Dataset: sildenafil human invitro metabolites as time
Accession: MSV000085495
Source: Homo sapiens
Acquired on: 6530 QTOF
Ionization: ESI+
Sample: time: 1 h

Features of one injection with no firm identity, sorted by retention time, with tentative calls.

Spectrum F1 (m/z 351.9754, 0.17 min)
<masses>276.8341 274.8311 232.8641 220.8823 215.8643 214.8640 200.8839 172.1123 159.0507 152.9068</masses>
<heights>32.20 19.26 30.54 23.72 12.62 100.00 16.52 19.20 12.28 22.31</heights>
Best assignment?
Reads as inorganic or metal-containing ion.

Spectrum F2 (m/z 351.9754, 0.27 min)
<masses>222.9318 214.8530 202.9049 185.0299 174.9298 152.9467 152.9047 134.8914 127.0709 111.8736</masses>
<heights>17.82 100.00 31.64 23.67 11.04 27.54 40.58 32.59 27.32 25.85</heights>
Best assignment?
Reads as inorganic or metal-containing ion.

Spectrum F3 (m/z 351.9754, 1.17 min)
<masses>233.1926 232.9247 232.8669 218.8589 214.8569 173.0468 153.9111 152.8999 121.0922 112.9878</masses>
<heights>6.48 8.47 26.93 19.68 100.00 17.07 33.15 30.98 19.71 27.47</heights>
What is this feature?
Reads as inorganic or metal-containing ion.

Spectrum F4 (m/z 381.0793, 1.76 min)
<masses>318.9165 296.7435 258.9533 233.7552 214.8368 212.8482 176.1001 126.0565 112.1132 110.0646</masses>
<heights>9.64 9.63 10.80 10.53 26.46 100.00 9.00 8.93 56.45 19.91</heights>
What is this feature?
Reads as inorganic or metal-containing ion. This scan alone may not settle the call.

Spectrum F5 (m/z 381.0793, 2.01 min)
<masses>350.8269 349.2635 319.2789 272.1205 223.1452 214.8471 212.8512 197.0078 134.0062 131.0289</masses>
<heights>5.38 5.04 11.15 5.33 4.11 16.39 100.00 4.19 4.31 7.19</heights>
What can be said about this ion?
Reads as inorganic or metal-containing ion. This scan alone may not settle the call.

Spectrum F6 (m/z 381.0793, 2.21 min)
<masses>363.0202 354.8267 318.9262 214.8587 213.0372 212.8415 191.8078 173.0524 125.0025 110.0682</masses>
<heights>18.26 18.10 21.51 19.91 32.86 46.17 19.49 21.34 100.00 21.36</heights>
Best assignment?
Reads as inorganic or metal-containing ion. This scan alone may not settle the call.

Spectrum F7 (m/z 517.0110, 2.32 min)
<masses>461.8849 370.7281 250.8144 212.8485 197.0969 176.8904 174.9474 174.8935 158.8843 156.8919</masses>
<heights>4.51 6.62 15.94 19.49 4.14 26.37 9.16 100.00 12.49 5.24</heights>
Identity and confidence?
Reads as inorganic or metal-containing ion.

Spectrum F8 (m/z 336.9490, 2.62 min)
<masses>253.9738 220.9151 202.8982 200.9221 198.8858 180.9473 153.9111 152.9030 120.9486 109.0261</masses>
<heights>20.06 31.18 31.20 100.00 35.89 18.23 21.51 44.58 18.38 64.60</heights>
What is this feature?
Reads as inorganic or metal-containing ion.
